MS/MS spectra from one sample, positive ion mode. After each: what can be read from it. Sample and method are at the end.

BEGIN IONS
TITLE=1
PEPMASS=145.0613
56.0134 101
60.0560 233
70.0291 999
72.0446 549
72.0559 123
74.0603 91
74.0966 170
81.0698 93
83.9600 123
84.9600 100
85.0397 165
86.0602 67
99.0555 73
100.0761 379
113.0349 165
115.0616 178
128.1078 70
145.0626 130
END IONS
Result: Peaks explained: 72.0446 C3H6NO+, 70.0291 C3H4NO+. Ion C5H9N2O3+, likely [M+H]+ of C5H8N2O3; structure open. (p = 0.86). Retention 4.5 min.

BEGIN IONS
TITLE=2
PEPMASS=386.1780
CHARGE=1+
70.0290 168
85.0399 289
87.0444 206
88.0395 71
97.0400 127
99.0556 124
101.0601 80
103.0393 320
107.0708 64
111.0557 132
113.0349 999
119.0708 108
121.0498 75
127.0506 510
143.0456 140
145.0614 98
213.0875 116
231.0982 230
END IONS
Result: Peaks explained: 127.0506 C5H7N2O2+, 113.0349 C4H5N2O2+, 103.0393 C4H7O3+. Ion formula probably C13H28N3O10+. (p = 0.55). Retention 4.6 min.

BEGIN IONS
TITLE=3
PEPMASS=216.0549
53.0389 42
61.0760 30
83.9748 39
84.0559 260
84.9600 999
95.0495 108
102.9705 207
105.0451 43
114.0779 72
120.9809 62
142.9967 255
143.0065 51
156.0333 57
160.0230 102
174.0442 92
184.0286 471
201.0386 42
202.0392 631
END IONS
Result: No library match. Formula: undetermined. Precursor loses CH4O to 184.0286. Low-mass fragments fit 95.0495 C6H7O+, 84.0559 C3H6N3+. Retention 4.4 min.

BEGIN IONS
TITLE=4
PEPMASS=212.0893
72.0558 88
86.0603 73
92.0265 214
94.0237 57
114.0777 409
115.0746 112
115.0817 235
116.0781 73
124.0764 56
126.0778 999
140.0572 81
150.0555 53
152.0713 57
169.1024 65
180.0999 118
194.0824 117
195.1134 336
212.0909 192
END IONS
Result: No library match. Formula: undetermined. Low-mass fragments fit 86.0603 C4H8NO+, 72.0558 C2H6N3+. Retention 4.4 min.

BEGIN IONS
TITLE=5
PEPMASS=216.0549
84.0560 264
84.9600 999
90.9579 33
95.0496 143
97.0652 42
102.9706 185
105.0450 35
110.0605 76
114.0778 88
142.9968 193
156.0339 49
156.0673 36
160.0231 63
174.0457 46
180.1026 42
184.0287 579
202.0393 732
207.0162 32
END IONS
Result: Reads as calcium adduct ion (CaC7H14NO4+). (p = 0.68). Retention 4.3 min.

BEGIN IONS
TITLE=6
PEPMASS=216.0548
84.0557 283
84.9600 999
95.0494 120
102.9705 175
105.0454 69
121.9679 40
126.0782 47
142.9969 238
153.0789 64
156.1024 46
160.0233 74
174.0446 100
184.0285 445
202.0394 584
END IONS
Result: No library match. Formula: undetermined. Precursor loses CH4O to 184.0285, C2H2O to 174.0446. Low-mass fragments fit 105.0454 C6H5N2+, 95.0494 C6H7O+, 84.0557 C3H6N3+. Retention 4.6 min.

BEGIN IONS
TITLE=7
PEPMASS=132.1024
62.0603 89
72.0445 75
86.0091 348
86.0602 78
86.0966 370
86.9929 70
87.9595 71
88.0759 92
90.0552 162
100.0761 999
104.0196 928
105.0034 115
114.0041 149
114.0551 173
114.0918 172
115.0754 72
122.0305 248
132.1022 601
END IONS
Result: Peaks explained: 114.0918 C6H12NO+, 100.0761 C5H10NO+, 86.0966 C5H12N+. Ion C6H14NO2+, likely [M+H]+ of C6H13NO2; structure open. Retention 4.4 min.

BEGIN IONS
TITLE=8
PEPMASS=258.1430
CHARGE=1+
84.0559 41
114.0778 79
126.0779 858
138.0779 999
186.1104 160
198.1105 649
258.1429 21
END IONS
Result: Fragments: 138.0779 C5H8N5+, 84.0559 C3H6N3+. Ion formula probably C7H16N9O2+. (p = 0.54). Retention 4.5 min.

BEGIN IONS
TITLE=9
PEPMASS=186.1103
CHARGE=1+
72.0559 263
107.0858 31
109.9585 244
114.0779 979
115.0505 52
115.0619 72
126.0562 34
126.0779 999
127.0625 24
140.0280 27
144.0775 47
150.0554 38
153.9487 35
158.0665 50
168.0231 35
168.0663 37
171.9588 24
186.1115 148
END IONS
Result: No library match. Formula: undetermined. Low-mass fragments fit 115.0505 C4H7N2O2+. Retention 4.5 min.

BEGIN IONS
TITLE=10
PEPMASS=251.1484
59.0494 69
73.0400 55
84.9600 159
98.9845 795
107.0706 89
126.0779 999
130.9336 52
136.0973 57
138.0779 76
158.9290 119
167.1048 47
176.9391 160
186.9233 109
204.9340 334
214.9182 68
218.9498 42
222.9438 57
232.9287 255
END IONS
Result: The ion is C8H15N10+. Another ion of the same compound would help confirm this. Much of the strong signal is not assigned to this ion. Retention 4.5 min.

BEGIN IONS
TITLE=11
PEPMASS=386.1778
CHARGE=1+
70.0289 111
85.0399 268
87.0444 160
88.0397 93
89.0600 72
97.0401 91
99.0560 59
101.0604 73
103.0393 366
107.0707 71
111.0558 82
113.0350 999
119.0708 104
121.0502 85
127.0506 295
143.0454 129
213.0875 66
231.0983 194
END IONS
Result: Fragments: 127.0506 C5H7N2O2+, 113.0350 C4H5N2O2+, 103.0393 C4H7O3+. Ion formula probably C13H28N3O10+. (p = 0.55). Retention 4.4 min.

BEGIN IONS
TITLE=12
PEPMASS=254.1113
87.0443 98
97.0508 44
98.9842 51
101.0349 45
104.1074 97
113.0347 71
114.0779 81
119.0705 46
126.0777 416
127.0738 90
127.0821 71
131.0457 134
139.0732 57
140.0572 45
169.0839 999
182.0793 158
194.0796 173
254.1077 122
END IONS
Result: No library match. Formula: undetermined. Low-mass fragments fit 113.0347 C4H5N2O2+, 104.1074 C5H14NO+, 87.0443 C4H7O2+. Retention 4.3 min.

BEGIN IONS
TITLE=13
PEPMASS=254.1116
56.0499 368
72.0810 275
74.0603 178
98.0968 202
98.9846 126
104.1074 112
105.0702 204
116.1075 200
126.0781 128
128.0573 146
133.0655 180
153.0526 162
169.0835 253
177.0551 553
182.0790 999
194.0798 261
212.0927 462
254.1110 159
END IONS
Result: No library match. Formula: undetermined. Low-mass fragments fit 116.1075 C6H14NO+, 98.0968 C6H12N+, 74.0603 C3H8NO+, 72.0810 C4H10N+, 56.0499 C3H6N+. Retention 4.6 min.

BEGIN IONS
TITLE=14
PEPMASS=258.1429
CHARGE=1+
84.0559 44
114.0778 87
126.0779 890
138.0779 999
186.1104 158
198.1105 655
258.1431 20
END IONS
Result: Peaks explained: 138.0779 C5H8N5+, 84.0559 C3H6N3+. Ion formula probably C7H16N9O2+. (p = 0.54). Retention 4.6 min.

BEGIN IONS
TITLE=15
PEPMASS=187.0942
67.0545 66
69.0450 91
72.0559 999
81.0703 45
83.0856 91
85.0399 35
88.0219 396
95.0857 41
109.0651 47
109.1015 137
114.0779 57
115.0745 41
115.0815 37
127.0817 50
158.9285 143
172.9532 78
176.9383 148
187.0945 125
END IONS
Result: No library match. Formula: undetermined. Low-mass fragments fit 72.0559 C2H6N3+, 69.0450 C3H5N2+. Retention 4.6 min.

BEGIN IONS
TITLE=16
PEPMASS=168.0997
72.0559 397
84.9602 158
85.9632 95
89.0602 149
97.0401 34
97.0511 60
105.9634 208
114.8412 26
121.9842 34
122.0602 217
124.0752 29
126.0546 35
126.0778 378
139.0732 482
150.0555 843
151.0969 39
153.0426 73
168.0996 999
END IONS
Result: Ion formula probably C5H10N7+. This spectrum alone may not be enough to confirm it. Retention 4.5 min.

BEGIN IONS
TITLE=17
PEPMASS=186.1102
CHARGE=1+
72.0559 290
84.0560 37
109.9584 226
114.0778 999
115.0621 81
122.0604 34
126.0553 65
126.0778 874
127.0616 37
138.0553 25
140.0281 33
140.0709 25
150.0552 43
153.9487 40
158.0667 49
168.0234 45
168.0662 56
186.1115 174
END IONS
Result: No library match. Formula: undetermined. Low-mass fragments fit 126.0553 C6H8NO2+. Retention 4.4 min.

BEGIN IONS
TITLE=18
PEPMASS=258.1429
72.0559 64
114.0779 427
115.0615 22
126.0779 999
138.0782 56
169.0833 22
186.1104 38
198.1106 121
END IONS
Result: Ion formula probably C7H16N9O2+. (p = 0.55). Retention 4.4 min.

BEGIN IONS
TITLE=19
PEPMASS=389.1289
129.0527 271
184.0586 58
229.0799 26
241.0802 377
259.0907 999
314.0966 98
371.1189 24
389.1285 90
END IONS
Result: Main product ions: 314.0966 C10H17N3NaO7+, 259.0907 C8H16N2NaO6+, 241.0802 C8H14N2NaO5+, 184.0586 C6H11NNaO4+, 129.0527 C4H10NaO3+. Tentatively CCOC(=O)NNC(=O)OCCOCCOC(=O)NNC(=O)OCC (C12H22N4O9, [M+Na]+). (p = 0.57). Retention 4.6 min.
Possible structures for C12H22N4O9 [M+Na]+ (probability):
- 57% CCOC(=O)NNC(=O)OCCOCCOC(=O)NNC(=O)OCC
- 43% other

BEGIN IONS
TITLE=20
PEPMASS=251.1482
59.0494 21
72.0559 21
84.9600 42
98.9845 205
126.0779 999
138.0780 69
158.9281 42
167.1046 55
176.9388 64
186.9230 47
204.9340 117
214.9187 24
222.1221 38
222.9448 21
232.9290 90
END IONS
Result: Reads as inorganic or metal-containing ion. This scan alone may not settle the call. (p = 0.78). Retention 4.4 min.

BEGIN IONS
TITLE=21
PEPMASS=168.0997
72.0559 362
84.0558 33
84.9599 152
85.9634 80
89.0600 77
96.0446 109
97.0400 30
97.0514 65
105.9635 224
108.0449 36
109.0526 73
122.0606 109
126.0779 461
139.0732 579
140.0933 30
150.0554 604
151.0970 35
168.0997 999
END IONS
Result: Ion formula probably C5H10N7+. This spectrum alone may not be enough to confirm it. (p = 0.82). Retention 4.4 min.

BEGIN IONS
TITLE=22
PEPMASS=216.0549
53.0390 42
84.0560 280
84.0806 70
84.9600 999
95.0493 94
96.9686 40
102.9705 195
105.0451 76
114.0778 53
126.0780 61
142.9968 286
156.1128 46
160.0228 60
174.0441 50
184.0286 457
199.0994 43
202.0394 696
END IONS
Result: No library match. Formula: undetermined. Precursor loses CH4O to 184.0286. Low-mass fragments fit 105.0451 C6H5N2+, 95.0493 C6H7O+, 84.0806 C5H10N+, 84.0560 C3H6N3+. Retention 4.5 min.

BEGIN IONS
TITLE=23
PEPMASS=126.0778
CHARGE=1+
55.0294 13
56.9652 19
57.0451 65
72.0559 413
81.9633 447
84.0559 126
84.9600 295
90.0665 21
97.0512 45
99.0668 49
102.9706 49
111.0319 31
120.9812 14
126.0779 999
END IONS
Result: Main product ions: 84.0559 C3H6N3+, 57.0451 C2H5N2+. Ion formula probably C4H8N5+. Retention 4.6 min.

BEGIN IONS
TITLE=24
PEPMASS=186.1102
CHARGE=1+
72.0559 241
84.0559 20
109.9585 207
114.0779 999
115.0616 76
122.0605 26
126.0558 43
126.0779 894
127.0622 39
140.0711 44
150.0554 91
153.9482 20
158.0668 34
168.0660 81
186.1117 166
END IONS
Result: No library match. Formula: undetermined. Retention 4.4 min.

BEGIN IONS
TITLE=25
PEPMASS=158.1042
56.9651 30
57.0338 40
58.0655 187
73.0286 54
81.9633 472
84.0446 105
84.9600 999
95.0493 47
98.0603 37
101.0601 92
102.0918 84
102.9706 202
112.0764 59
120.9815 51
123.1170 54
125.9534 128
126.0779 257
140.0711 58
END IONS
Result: Ion formula probably C5H12N5O+. This spectrum alone may not be enough to confirm it. Retention 4.3 min.

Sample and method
Acquired on: Q Exactive
Preparation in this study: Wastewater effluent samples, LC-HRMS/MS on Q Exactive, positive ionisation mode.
Method: positive mode LC-MS/MS Q Exactive
Material: wastewater effluent
Title: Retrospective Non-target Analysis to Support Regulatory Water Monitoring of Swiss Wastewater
